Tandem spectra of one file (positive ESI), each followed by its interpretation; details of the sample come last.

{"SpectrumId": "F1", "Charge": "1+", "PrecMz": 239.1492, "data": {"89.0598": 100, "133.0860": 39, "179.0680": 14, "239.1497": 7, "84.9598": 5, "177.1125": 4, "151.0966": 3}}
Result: [M+H]+ of C10H22O6, probably pentaethylene glycol, OCCOCCOCCOCCOCCO. Likely class: Organooxygen compounds. (p = 0.84). Retention 0.6 min.
Possible structures for C10H22O6 [M+H]+ (probability): pentaethylene glycol, OCCOCCOCCOCCOCCO: 0.84; not listed: 0.16
Peak assignments: 89.0598 C4H9O2+; 133.0860 C6H13O3+; 239.1497 C10H23O6+ precursor

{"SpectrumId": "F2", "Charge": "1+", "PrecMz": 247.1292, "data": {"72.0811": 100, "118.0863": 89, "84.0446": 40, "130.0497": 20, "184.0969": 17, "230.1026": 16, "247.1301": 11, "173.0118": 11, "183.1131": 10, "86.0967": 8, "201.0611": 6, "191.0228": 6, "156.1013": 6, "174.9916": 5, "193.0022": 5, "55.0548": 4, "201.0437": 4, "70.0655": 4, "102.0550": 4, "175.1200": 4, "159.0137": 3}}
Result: Tentatively gamma-glutamylvaline, CC(C)C(NC(=O)CCC(N)C(=O)O)C(=O)O (C10H18N2O5, [M+H]+). Likely class: Carboxylic acids and derivatives. (p = 0.69). Retention 0.4 min.
Possible structures for C10H18N2O5 [M+H]+ (probability): gamma-glutamylvaline, CC(C)C(NC(=O)CCC(N)C(=O)O)C(=O)O: 0.69; 2-amino-5-[[(1S)-1-carboxybutyl]amino]-5-oxopentanoic acid, CCCC(NC(=O)CCC(N)C(=O)O)C(=O)O: 0.04; not listed: 0.27
Peak assignments: 55.0548 C4H7+; 70.0655 C4H8N+; 72.0811 C4H10N+; 84.0446 C4H6NO+; 86.0967 C5H12N+; 102.0550 C4H8NO2+; 118.0863 C5H12NO2+; 130.0497 C5H8NO3+; 156.1013 C8H14NO2+ (C2H5NO3 lost); 183.1131 C9H15N2O2+ (CH2O2 + H2O lost); 184.0969 C9H14NO3+ (CH5NO2 lost); 230.1026 C10H16NO5+ (NH3 lost); 247.1301 C10H19N2O5+ precursor

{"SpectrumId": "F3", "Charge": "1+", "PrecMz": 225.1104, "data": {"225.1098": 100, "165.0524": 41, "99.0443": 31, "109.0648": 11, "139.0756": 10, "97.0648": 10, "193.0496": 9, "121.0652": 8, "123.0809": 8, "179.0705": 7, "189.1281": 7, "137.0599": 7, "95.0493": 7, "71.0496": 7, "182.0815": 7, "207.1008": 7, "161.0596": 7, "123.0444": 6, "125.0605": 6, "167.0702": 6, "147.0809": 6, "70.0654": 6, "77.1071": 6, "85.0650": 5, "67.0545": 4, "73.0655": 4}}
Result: Neutral losses: H2O to 207.1008. Low-mass fragments fit 137.0599 C8H9O2+, 109.0648 C7H9O+, 99.0443 C5H7O2+, 97.0648 C6H9O+, 95.0493 C6H7O+, 85.0650 C5H9O+, 71.0496 C4H7O+, 70.0654 C4H8N+, 67.0545 C5H7+. No confident formula. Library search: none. Retention 0.5 min.

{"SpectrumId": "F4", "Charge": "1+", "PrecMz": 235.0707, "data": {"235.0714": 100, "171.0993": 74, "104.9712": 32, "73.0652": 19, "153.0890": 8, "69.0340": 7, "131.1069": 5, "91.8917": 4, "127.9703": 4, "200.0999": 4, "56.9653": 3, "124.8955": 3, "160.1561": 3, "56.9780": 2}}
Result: Low-mass fragments fit 73.0652 C4H9O+, 69.0340 C4H5O+. Tentative formulas, best first: C7H17NaO5P+ 0.31. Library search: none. Retention 0.5 min.

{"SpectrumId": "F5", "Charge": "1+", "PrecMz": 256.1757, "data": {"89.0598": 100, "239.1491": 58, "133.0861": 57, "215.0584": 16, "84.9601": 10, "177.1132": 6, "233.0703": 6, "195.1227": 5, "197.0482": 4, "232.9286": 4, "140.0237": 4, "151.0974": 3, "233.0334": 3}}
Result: [M+NH4]+ of C10H22O6, probably pentaethylene glycol, OCCOCCOCCOCCOCCO. Likely class: Organooxygen compounds. (p = 0.89). Retention 0.6 min.
Possible structures for C10H22O6 [M+NH4]+ (probability): pentaethylene glycol, OCCOCCOCCOCCOCCO: 0.89; not listed: 0.11
Peak assignments: 89.0598 C4H9O2+; 133.0861 C6H13O3+; 177.1132 C8H17O4+ (C2H9NO2 lost); 195.1227 C8H19O5+ (C2H7NO lost); 239.1491 C10H23O6+ (NH3 lost)

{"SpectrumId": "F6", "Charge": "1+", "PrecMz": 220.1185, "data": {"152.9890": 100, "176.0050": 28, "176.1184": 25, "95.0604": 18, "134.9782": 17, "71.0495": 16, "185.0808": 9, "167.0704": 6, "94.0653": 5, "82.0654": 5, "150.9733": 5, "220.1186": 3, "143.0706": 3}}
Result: Best ion formula, uncertain: C9H18NO5+. A better scan would help confirm this. Some main peaks are unassigned, so the spectrum may be mixed. Retention 0.5 min.

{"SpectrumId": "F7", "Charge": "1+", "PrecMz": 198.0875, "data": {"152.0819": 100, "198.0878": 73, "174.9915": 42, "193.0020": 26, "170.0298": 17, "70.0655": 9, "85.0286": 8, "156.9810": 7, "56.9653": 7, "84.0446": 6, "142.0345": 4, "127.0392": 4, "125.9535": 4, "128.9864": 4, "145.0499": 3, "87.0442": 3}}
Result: Likely formula C8H11N3O3 ([M+H]+, ion C8H12N3O3+). A better scan would help confirm this. (p = 0.89). Retention 0.3 min.
Possible structures for C8H11N3O3 [M+H]+ (probability): N-Acetylhistidine, CC(=O)NC(Cc1cnc[nH]1)C(=O)O: 0.27; not listed: 0.73
Peak assignments: 70.0655 C4H8N+; 84.0446 C4H6NO+; 85.0286 C4H5O2+; 152.0819 C7H10N3O+ (CH2O2 lost); 198.0878 C8H12N3O3+ precursor

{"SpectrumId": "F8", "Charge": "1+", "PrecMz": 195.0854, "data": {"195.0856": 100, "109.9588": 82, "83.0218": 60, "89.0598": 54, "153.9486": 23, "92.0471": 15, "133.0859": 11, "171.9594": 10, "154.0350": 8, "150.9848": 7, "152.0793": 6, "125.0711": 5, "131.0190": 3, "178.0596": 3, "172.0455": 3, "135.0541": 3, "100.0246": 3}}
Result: Best ion formula, uncertain: C6H12N4NaO2+. (p = 0.82). Retention 0.4 min.
Possible structures for C6H12N4O2 [M+Na]+ (probability): NC(=O)NC1CCCN1C(N)=O (in silico): 0.16; Crotonylidene diurea, CC1CC(NC(N)=O)NC(=O)N1: 0.10; not listed: 0.74
Peak assignments: 89.0598 C4H9O2+; 92.0471 C4H7NNa+; 125.0711 C6H9N2O+ (H3N2NaO lost); 152.0793 C5H11N3NaO+ (HNCO lost); 195.0856 C6H12N4NaO2+ precursor

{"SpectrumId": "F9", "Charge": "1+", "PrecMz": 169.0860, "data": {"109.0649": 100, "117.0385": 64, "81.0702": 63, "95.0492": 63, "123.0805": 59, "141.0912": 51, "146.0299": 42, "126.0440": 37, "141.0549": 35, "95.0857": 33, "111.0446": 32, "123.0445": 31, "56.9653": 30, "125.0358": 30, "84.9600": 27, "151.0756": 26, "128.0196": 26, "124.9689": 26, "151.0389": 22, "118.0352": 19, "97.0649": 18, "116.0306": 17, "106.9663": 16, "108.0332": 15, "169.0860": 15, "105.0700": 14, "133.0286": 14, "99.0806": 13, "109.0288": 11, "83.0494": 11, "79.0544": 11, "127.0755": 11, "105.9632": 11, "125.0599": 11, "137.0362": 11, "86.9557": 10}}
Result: Likely formula C9H12O3 ([M+H]+, ion C9H13O3+). (p = 0.76). Retention 0.5 min.
Peak assignments: 79.0544 C6H7+ (C3H6O3 lost); 81.0702 C6H9+ (C3H4O3 lost); 83.0494 C5H7O+ (C4H6O2 lost); 95.0492 C6H7O+ (C3H6O2 lost); 95.0857 C7H11+ (C2H2O3 lost); 97.0649 C6H9O+ (C3H4O2 lost); 99.0806 C6H11O+ (C3H2O2 lost); 105.0700 C8H9+ (CH2O2 + H2O lost); 109.0288 C6H5O2+ (C3H8O lost); 109.0649 C7H9O+ (C2H4O2 lost); 111.0446 C6H7O2+ (C3H6O lost); 123.0445 C7H7O2+ (C2H6O lost); 123.0805 C8H11O+ (CH2O2 lost); 125.0599 C7H9O2+ (C2H4O lost); 127.0755 C7H11O2+ (C2H2O lost); 141.0549 C7H9O3+ (C2H4 lost); 141.0912 C8H13O2+ (CO lost); 151.0756 C9H11O2+ (H2O lost); 169.0860 C9H13O3+ precursor

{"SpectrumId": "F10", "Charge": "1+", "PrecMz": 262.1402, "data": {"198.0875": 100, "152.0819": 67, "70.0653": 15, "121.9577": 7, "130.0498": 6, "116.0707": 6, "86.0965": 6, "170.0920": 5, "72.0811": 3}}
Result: Tentative formulas, best first: C10H20N3O5+ 0.66. The first would be C10H19N3O5 as [M+H]+. If C10H20N3O5+: peaks explained: 198.0875 C8H12N3O3+, 170.0920 C7H12N3O2+, 152.0819 C7H10N3O+, 130.0498 C5H8NO3+, 116.0707 C5H10NO2+, 86.0965 C5H12N+, 70.0653 C4H8N+. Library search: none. Retention 0.4 min.

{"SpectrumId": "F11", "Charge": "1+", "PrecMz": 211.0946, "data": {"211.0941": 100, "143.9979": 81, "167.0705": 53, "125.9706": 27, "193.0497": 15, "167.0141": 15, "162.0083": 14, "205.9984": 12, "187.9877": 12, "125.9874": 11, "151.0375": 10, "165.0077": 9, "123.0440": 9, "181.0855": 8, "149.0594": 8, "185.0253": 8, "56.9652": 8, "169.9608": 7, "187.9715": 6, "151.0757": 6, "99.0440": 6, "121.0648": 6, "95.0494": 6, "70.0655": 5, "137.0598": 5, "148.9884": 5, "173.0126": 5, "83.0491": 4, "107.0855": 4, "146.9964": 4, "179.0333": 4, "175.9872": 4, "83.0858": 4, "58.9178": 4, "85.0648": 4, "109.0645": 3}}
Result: Best ion formula, uncertain: C9H16NaO4+. Another ion of the same compound would help confirm this. Some main peaks are unassigned, so the spectrum may be mixed. Retention 0.4 min.

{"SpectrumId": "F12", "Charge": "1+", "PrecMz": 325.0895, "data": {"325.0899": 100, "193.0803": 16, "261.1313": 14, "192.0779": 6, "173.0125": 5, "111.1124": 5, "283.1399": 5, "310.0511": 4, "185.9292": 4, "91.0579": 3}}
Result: The ion is C13H18NaO8+. Another ion of the same compound would help confirm this. Retention 0.5 min.

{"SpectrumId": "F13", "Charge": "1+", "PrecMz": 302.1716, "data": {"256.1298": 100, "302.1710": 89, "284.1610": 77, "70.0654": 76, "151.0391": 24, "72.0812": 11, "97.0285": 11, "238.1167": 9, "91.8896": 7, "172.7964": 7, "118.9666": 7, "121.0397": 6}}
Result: Neutral losses: H2O to 284.1610, C2H6O to 256.1298. Tentative formulas, best first: C13H24N3O5+ 0.89. The first would be C13H23N3O5 as [M+H]+. If C13H24N3O5+: assigned ions: 284.1610 C13H22N3O4+, 256.1298 C11H18N3O4+, 151.0391 C8H7O3+, 121.0397 C6H5N2O+, 97.0285 C5H5O2+, 72.0812 C4H10N+, 70.0654 C4H8N+. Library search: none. Retention 0.5 min.

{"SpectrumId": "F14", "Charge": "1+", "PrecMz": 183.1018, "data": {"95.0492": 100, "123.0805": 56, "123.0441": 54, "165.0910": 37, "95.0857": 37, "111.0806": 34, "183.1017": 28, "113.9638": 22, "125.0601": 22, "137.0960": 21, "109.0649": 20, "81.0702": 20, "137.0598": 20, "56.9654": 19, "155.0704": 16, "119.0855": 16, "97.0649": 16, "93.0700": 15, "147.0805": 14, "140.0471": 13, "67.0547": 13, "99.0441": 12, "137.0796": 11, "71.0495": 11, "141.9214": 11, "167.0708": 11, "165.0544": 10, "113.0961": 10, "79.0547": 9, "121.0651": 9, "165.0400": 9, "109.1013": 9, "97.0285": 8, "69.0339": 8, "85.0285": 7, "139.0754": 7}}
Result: Likely formula C10H14O3 ([M+H]+, ion C10H15O3+). A better scan would help confirm this. (p = 0.79). Retention 0.4 min.
Peak assignments: 67.0547 C5H7+; 69.0339 C4H5O+; 71.0495 C4H7O+; 79.0547 C6H7+; 81.0702 C6H9+; 85.0285 C4H5O2+ (C6H10O lost); 93.0700 C7H9+ (C3H6O3 lost); 95.0492 C6H7O+ (C4H8O2 lost); 95.0857 C7H11+ (C3H4O3 lost); 97.0285 C5H5O2+ (C5H10O lost); 97.0649 C6H9O+ (C4H6O2 lost); 99.0441 C5H7O2+ (C5H8O lost); 109.0649 C7H9O+ (C3H6O2 lost); 109.1013 C8H13+ (C2H2O3 lost); 111.0806 C7H11O+ (C3H4O2 lost); 113.0961 C7H13O+ (C3H2O2 lost); 119.0855 C9H11+ (CH2O2 + H2O lost); 121.0651 C8H9O+ (C2H6O2 lost); 123.0441 C7H7O2+ (C3H8O lost); 123.0805 C8H11O+ (C2H4O2 lost); 125.0601 C7H9O2+ (C3H6O lost); 137.0598 C8H9O2+ (C2H6O lost); 137.0960 C9H13O+ (CH2O2 lost); 139.0754 C8H11O2+ (C2H4O lost); 140.0471 C7H8O3+•; 147.0805 C10H11O+ (2 H2O lost); 155.0704 C8H11O3+ (C2H4 lost); 165.0910 C10H13O2+ (H2O lost); 167.0708 C9H11O3+ (CH4 lost); 183.1017 C10H15O3+ precursor

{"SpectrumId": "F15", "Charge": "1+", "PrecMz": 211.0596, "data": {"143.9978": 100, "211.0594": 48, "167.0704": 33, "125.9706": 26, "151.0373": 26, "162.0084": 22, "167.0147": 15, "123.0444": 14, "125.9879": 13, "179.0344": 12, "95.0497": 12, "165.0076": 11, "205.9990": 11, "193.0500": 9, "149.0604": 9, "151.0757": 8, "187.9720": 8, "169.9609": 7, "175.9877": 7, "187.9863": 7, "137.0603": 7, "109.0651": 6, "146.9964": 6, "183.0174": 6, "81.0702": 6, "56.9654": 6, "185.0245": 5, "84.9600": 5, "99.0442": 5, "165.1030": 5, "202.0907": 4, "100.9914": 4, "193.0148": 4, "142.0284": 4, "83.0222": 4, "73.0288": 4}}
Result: Neutral losses: CH4O to 179.0344, CO2 to 167.0704, C2H4O2 to 151.0373. Low-mass fragments fit 167.0704 C9H11O3+, 151.0757 C9H11O2+, 137.0603 C8H9O2+, 123.0444 C7H7O2+, 109.0651 C7H9O+, 99.0442 C5H7O2+, 95.0497 C6H7O+, 81.0702 C6H9+. No confident formula. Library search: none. Retention 0.4 min.

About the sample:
Organism or sample type: Homo sapiens
MS platform: Q Exactive
Run details: material: skin swab
Project: Pharm vs Control Skin study
MassIVE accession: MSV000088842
